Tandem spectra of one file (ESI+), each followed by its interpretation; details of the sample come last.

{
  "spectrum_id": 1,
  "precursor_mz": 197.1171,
  "msms": {"70.9586": 0.26, "91.0547": [0.19, "C7H7+"], "93.0705": [0.28, "C7H9+"], "105.0703": [0.33, "C8H9+ loss of C3H8O3"], "107.0859": [1.00, "C8H11+ loss of C3H6O3"], "111.9847": 0.26, "129.9953": 0.20, "132.9583": 0.29, "133.1013": [0.73, "C10H13+ loss of CH2O2 + H2O"], "135.1168": [0.18, "C10H15+ loss of CH2O3"], "150.9689": 0.90, "151.1119": [0.22, "C10H15O+ loss of CH2O2"], "155.9741": 0.34, "161.0960": [0.24, "C11H13O+ loss of 2 H2O"], "167.1066": [0.30, "C10H15O2+ loss of CH2O"], "173.9850": 0.88, "179.1067": [0.72, "C11H15O2+ loss of H2O"], "197.1172": [0.93, "C11H17O3+ precursor"]}
}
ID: [M+H]+ of C11H16O3, probably Loliolide, CC1(C)CC(O)CC2(C)OC(=O)C=C12. Estimated probability 0.72. Energy setting: 27.5.
Ranked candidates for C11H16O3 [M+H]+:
  0.72 Loliolide, CC1(C)CC(O)CC2(C)OC(=O)C=C12
  0.05 CC1C2CC(C1CO)C1C(=O)OCC21
  0.23 none of these

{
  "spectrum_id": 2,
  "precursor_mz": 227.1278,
  "msms": {"67.0551": [0.27, "C5H7+"], "71.0500": [0.22, "C4H7O+"], "79.0550": [0.23, "C6H7+"], "85.0655": [1.00, "C5H9O+"], "93.0705": [0.26, "C7H9+"], "95.0497": [0.20, "C6H7O+"], "105.0704": [0.21, "C8H9+"], "107.0860": [0.36, "C8H11+"], "121.1015": [0.30, "C9H13+"], "131.0857": [0.60, "C10H11+ loss of C2H8O4"], "133.1013": [0.40, "C10H13+ loss of C2H6O4"], "145.1013": [0.26, "C11H13+ loss of CH6O4"], "149.0963": [0.59, "C10H13O+ loss of C2H6O3"], "163.1118": [0.24, "C11H15O+ loss of CH2O2 + H2O"], "167.1068": [0.33, "C10H15O2+ loss of C2H4O2"], "191.1067": [0.56, "C12H15O2+ loss of 2 H2O"], "209.1174": [0.60, "C12H17O3+ loss of H2O"], "227.1280": [0.31, "C12H19O4+ precursor"]}
}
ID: [M+H]+ of C12H18O4, probably 12-hydroxyjasmonic acid, O=C(O)CC1CCC(=O)C1CC=CCCO. Likely class: Fatty Acyls. Estimated probability 0.86. Energy setting: 27.5.
Ranked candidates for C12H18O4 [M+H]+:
  0.86 12-hydroxyjasmonic acid, O=C(O)CC1CCC(=O)C1CC=CCCO
  0.03 5-[2-(5-acetyloxolan-2-yl)ethyl]oxolan-2-one, CC(=O)C1CCC(CCC2CCC(=O)O2)O1
  0.11 none of these

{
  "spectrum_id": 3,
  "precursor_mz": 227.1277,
  "msms": {"55.0551": [0.18, "C4H7+"], "67.0551": [0.16, "C5H7+"], "69.0707": [0.11, "C5H9+"], "79.0549": [0.26, "C6H7+"], "81.0706": [0.24, "C6H9+"], "83.0862": [0.13, "C6H11+"], "91.0549": [0.08, "C7H7+"], "93.0704": [0.34, "C7H9+"], "95.0861": [0.36, "C7H11+"], "107.0496": [0.09, "C7H7O+"], "107.0860": [0.23, "C8H11+"], "117.0703": [0.10, "C9H9+"], "121.1015": [0.14, "C9H13+"], "135.1168": [0.43, "C10H15+ loss of C2H4O4"], "145.1013": [0.23, "C11H13+ loss of CH6O4"], "163.1118": [0.56, "C11H15O+ loss of CH2O2 + H2O"], "181.1223": [0.15, "C11H17O2+ loss of CH2O2"], "227.1274": [1.00, "C12H19O4+ precursor"]}
}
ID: Likely formula C12H18O4 ([M+H]+, ion C12H19O4+). Estimated probability 0.90. Energy setting: 27.5.

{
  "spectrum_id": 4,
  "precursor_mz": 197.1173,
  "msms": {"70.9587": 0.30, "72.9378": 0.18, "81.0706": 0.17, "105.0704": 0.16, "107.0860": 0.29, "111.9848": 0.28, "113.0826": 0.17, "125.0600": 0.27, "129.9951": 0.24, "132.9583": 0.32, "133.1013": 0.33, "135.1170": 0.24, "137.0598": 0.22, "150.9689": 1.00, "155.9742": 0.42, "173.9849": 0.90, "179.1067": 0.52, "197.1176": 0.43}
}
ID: Ion formula C11H17O3+; adduct and structure open. Much of the strong signal is not assigned to this ion. Energy setting: 27.5.

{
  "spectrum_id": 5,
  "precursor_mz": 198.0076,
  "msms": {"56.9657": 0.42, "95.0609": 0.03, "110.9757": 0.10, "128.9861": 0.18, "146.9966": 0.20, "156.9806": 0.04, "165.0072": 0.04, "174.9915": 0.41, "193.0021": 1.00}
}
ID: Probably not a sample metabolite as such: calcium adduct ion, CaC6H8NO4+. Estimated probability 0.94. Energy setting: 27.5.

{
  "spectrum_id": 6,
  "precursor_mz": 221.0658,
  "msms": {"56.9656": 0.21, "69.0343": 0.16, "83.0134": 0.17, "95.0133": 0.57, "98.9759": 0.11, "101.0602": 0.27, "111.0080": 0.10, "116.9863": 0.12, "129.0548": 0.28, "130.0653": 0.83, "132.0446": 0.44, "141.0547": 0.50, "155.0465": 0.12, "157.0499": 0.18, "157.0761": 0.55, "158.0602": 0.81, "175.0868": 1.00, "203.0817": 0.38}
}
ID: Tentative composition C8H13O7+. The call may need more than this one scan. Much of the strong signal is not assigned to this ion. Energy setting: 27.5.

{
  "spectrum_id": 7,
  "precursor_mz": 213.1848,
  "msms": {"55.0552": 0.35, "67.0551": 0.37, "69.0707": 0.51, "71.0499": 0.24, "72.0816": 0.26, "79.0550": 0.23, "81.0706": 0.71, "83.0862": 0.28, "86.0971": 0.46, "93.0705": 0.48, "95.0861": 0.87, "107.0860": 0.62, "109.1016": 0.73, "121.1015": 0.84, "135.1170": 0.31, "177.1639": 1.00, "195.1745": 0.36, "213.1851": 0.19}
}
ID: Mass differences fit H2O to 195.1745, 2 H2O to 177.1639. Fragments with one fitting formula: 109.1016 C8H13+, 95.0861 C7H11+, 83.0862 C6H11+, 81.0706 C6H9+, 71.0499 C4H7O+. Energy setting: 27.5.

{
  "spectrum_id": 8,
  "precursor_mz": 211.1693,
  "msms": {"55.0551": [0.50, "C4H7+"], "67.0551": [0.48, "C5H7+"], "79.0549": [0.35, "C6H7+"], "81.0342": [0.91, "C5H5O+"], "81.0706": [0.73, "C6H9+"], "83.0498": [0.49, "C5H7O+"], "83.0862": [0.38, "C6H11+"], "91.0548": [0.40, "C7H7+"], "93.0704": [0.39, "C7H9+"], "95.0497": [1.00, "C6H7O+"], "95.0860": [0.45, "C7H11+"], "105.0703": [0.37, "C8H9+"], "109.1015": [0.54, "C8H13+"], "119.0859": 0.37, "133.1013": [0.35, "C10H13+ loss of C3H10O2"], "137.0961": [0.39, "C9H13O+ loss of C4H10O"], "167.0704": 0.58, "193.1224": 0.52}
}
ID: Likely formula C13H22O2 ([M+H]+, ion C13H23O2+). Estimated probability 0.78. Energy setting: 27.5.

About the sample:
Organism listed for the study: Causonis japonica
Mass spectrometer: Q Exactive
Data set: Reference metabolome of Causonis japonica, several tissues, redundant spectra removed
